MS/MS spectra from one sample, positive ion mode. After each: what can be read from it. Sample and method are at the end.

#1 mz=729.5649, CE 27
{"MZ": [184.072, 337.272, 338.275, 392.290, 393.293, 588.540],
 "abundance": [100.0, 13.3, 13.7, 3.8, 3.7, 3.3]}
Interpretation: Ion formula probably C41H79NO7P+. What was isolated is the M+1 isotope of that ion. (p = 0.62) The spectrum may be mixed. RT 713 s.

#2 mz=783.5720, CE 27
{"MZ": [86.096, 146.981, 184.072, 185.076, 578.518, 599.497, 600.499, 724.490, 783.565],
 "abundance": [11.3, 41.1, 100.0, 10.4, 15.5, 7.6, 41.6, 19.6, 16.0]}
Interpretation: Losses from the precursor: C3H9N to 724.490. Low-mass fragments fit 86.096 C5H12N+. Formula: undetermined. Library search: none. RT 715 s.

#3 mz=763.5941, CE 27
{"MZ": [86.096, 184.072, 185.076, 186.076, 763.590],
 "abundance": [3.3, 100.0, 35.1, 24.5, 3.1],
 "label": ["", "C5H15NO4P+", "", "", "C41H84N2O8P+ precursor"]}
Interpretation: Ion formula probably C41H84N2O8P+. (p = 0.68). RT 715 s.

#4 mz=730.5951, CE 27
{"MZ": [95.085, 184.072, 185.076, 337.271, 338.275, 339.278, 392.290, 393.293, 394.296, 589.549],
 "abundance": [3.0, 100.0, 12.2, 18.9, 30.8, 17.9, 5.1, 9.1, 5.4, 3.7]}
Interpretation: Probably SM 36:2;O2, C41H81N2O6P, as [M+H]+. What was isolated is the M+1 isotope of that ion. (p = 0.90). RT 715 s.

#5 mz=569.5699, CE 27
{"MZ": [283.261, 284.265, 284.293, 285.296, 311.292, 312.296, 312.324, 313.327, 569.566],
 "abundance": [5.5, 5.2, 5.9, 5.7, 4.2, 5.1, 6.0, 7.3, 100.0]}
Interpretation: Ion formula C36H74NO3+; adduct and structure open. What was isolated is the M+1 isotope of that ion. RT 715 s.

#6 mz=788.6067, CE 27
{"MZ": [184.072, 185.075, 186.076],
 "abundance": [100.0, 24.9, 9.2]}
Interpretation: Ion formula probably C44H85NO8P+. What was isolated is the M+2 isotope of that ion. (p = 0.68). RT 716 s.

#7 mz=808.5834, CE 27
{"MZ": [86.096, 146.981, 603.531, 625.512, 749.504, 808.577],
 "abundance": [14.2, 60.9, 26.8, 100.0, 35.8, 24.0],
 "label": ["C5H12N+", "C2H5NaO4P+", "", "", "C41H75NaO8P+ (C3H9N lost)", "C44H84NNaO8P+ precursor"]}
Interpretation: Ion C44H84NNaO8P+, likely [M+Na]+ of C44H84NO8P; structure open. (p = 0.72). RT 716 s.

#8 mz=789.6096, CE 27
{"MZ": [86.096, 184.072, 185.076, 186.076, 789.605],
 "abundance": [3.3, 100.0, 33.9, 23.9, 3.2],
 "label": ["", "C5H15NO4P+", "", "", "C43H86N2O8P+ precursor"]}
Interpretation: Ion formula probably C43H86N2O8P+. RT 717 s.

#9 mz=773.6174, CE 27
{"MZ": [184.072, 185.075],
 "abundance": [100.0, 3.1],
 "label": ["C5H15NO4P+", ""]}
Interpretation: Probably SM 38:2;O3, C43H85N2O7P, as [M+H]+. (p = 0.87). RT 718 s.

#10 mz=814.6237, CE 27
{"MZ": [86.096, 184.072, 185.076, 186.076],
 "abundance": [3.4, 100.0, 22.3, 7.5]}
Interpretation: Probably PC 38:3, C46H86NO8P, as [M+H]+. What was isolated is the M+2 isotope of that ion. (p = 0.82). RT 718 s.

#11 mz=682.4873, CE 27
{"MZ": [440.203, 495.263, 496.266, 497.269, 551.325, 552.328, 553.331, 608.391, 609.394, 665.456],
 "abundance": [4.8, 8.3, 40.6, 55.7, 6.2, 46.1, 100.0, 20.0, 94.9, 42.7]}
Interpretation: Ion formula probably C42H67NO4P+. Likely class: Organic phosphoric acids and derivatives. What was isolated is the M+2 isotope of that ion. (p = 0.85). RT 718 s.

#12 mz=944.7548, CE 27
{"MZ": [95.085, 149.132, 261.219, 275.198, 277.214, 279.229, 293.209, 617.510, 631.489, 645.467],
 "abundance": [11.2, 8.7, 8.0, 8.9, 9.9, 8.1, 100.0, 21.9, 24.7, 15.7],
 "label": ["C7H11+", "C11H17+", "C18H29O+", "C18H27O2+", "C18H29O2+", "C18H31O2+", "C18H29O3+", "C39H69O5+", "C39H67O6+", "C39H65O7+"]}
Interpretation: Ion C57H102NO9+, likely [M+NH4]+ of C57H98O9; structure open. (p = 0.77). RT 718 s.

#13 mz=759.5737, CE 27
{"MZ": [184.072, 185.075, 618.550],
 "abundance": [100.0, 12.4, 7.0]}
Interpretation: Ion formula C42H81NO8P+; adduct and structure open. What was isolated is the M+1 isotope of that ion. (p = 0.98). RT 719 s.

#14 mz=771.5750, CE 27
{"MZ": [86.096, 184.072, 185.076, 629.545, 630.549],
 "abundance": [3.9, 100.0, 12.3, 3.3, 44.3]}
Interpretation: Ion formula probably C43H81NO8P+. What was isolated is the M+1 isotope of that ion. (p = 0.72). RT 720 s.

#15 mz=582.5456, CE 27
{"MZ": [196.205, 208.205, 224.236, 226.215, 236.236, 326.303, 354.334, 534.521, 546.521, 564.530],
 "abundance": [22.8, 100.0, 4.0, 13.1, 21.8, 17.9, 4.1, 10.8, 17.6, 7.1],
 "label": ["C13H26N+", "C14H26N+", "C15H30N+", "C14H28NO+", "C16H30N+", "C20H40NO2+", "C22H44NO2+", "C35H68NO2+ (CH4O2 lost)", "C36H68NO2+ (2 H2O lost)", "C36H70NO3+ (H2O lost)"]}
Interpretation: Tentatively the lipid Cer 36:1;O3 (C36H71NO4, [M+H]+). (p = 0.68). RT 720 s.

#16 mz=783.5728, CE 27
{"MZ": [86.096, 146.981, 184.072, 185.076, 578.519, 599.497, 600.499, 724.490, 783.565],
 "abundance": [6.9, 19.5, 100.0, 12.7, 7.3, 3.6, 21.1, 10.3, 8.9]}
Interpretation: Losses from the precursor: C3H9N to 724.490. Low-mass fragments fit 86.096 C5H12N+. Formula: undetermined. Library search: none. RT 721 s.

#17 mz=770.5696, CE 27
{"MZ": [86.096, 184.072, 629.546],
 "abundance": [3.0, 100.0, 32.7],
 "label": ["", "C5H15NO4P+", "C41H73O4+"]}
Interpretation: Ion formula probably C43H81NO8P+. (p = 0.81). RT 722 s.

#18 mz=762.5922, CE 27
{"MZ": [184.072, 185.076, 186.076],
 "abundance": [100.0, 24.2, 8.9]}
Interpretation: Probably PC 34:1, C42H82NO8P, as [M+H]+. What was isolated is the M+2 isotope of that ion. (p = 0.86). RT 723 s.

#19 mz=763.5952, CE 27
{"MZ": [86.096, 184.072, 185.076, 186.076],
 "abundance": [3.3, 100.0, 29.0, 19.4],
 "label": ["", "C5H15NO4P+", "", ""]}
Interpretation: Ion formula probably C41H84N2O8P+. (p = 0.68). RT 723 s.

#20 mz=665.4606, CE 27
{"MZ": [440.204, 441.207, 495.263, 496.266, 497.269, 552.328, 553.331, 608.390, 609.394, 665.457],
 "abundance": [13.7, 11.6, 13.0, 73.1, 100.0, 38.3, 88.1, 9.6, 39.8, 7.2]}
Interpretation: Ion formula probably C42H64O4P+. What was isolated is the M+2 isotope of that ion. RT 723 s.

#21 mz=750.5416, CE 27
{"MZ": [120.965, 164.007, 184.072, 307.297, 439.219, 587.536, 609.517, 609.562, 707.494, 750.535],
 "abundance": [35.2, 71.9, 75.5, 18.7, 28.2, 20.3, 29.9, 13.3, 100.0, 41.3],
 "label": ["", "C2H8NNaO4P+", "", "", "C21H37NaO6P+", "", "C39H70NaO3+", "", "C39H73NaO7P+ (C2H5N lost)", "C41H78NNaO7P+ precursor"]}
Interpretation: Ion formula probably C41H78NNaO7P+. Likely class: Glycerophospholipids. (p = 0.81). RT 723 s.

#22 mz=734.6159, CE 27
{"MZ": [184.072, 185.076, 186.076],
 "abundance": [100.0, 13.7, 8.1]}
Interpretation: Tentatively the lipid SM 35:1;O2 (C40H81N2O6P, [M+NH4]+). This ion alone may not settle the call. (p = 0.55) The spectrum may be mixed. RT 724 s.

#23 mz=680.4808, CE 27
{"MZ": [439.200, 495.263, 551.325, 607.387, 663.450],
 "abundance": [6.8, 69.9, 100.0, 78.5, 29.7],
 "label": ["C26H32O4P+", "C30H40O4P+", "C34H48O4P+", "C38H56O4P+ (C4H11N lost)", "C42H64O4P+ (NH3 lost)"]}
Interpretation: [M+NH4]+ of C42H63O4P; probably Tris(2,4-di-tert-butylphenyl)phosphate, CC(C)(C)c1ccc(OP(=O)(Oc2ccc(C(C)(C)C)cc2C(C)(C)C)Oc2ccc(C(C)(C)C)cc2C(C)(C)C)c(C(C)(C)C)c1 or a near isomer. (p = 0.76). RT 725 s.
Chance of each structure for C42H63O4P [M+NH4]+: Tris(2,4-di-tert-butylphenyl)phosphate, CC(C)(C)c1ccc(OP(=O)(Oc2ccc(C(C)(C)C)cc2C(C)(C)C)Oc2ccc(C(C)(C)C)cc2C(C)(C)C)c(C(C)(C)C)c1 0.36; tris(3,5-ditert-butylphenyl) phosphate, CC(C)(C)c1cc(OP(=O)(Oc2cc(C(C)(C)C)cc(C(C)(C)C)c2)Oc2cc(C(C)(C)C)cc(C(C)(C)C)c2)cc(C(C)(C)C)c1 0.04; other 0.60

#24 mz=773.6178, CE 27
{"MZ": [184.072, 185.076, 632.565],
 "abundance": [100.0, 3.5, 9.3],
 "label": ["C5H15NO4P+", "", ""]}
Interpretation: Probably SM 38:2;O3, C43H85N2O7P, as [M+H]+. (p = 0.87). RT 725 s.

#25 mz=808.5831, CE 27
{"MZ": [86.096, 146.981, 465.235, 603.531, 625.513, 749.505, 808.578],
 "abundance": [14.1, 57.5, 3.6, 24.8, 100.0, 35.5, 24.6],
 "label": ["C5H12N+", "C2H5NaO4P+", "", "", "", "C41H75NaO8P+ (C3H9N lost)", "C44H84NNaO8P+ precursor"]}
Interpretation: Ion C44H84NNaO8P+, likely [M+Na]+ of C44H84NO8P; structure open. (p = 0.71). RT 726 s.

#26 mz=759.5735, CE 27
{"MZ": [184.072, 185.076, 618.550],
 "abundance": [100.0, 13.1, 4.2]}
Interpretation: Lipid PC 34:2 (C42H80NO8P, [M+H]+); chains and positions are not fixed. What was isolated is the M+1 isotope of that ion. (p = 0.92). RT 726 s.

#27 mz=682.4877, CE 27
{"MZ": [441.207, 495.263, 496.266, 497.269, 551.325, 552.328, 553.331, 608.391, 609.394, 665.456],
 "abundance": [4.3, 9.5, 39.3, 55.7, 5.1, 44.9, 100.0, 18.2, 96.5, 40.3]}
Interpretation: Ion formula probably C42H67NO4P+. What was isolated is the M+2 isotope of that ion. (p = 0.88). RT 727 s.

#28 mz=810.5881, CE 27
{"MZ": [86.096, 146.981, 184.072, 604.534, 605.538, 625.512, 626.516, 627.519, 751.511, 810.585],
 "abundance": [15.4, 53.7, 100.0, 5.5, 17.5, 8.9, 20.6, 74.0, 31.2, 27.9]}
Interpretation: Losses from the precursor: C3H9N to 751.511. Low-mass fragments fit 86.096 C5H12N+. Formula: undetermined. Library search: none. RT 727 s.

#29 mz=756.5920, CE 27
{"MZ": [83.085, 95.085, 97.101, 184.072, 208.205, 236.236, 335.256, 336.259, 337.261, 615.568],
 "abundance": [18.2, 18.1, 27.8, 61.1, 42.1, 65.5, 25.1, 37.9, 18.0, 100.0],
 "label": ["C6H11+", "C7H11+", "C7H13+", "C5H15NO4P+", "C14H26N+", "C16H30N+", "C21H35O3+", "", "", "C41H75O3+"]}
Interpretation: Ion formula probably C43H83NO7P+. (p = 0.66). RT 727 s.

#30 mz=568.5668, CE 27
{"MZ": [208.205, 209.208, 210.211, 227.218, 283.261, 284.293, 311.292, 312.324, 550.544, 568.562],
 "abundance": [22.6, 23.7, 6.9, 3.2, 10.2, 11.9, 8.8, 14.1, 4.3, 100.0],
 "label": ["C14H26N+", "", "", "", "C18H35O2+", "C18H38NO+", "C20H39O2+", "C20H42NO+", "", "C36H74NO3+ precursor"]}
Interpretation: Ion formula C36H74NO3+; adduct and structure open. A better scan would help confirm this. (p = 0.97). RT 728 s.

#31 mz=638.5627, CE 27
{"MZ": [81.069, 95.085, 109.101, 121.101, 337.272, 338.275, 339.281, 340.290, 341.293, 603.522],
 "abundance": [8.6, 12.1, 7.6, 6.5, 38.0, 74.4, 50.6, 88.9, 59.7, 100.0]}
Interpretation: Ion formula probably C39H74NO5+. What was isolated is the M+2 isotope of that ion. RT 730 s.

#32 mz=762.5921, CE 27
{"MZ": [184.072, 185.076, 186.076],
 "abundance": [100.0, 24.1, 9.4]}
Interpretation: Probably PC 34:1, C42H82NO8P, as [M+H]+. What was isolated is the M+2 isotope of that ion. (p = 0.87). RT 730 s.

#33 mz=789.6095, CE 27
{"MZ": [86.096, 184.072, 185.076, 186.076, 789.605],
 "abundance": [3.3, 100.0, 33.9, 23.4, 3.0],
 "label": ["", "C5H15NO4P+", "", "", "C43H86N2O8P+ precursor"]}
Interpretation: Ion formula probably C43H86N2O8P+. RT 731 s.

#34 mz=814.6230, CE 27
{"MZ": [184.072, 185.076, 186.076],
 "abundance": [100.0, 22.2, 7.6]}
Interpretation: Tentatively the lipid PC 38:3 (C46H86NO8P, [M+H]+). What was isolated is the M+2 isotope of that ion. (p = 0.62). RT 732 s.

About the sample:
Organism: Helicoverpa armigera
Mass spectrometer: Thermo Fusion Tribrid Orbitrap
Study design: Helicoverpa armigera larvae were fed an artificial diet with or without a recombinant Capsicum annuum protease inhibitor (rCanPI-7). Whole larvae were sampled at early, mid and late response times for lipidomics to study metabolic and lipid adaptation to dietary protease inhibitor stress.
Treatment: artificial diet (control)
Medium: artificial diet
Method: positive mode
Material: whole larvae
Time: early response (0.5-6 h)
Study: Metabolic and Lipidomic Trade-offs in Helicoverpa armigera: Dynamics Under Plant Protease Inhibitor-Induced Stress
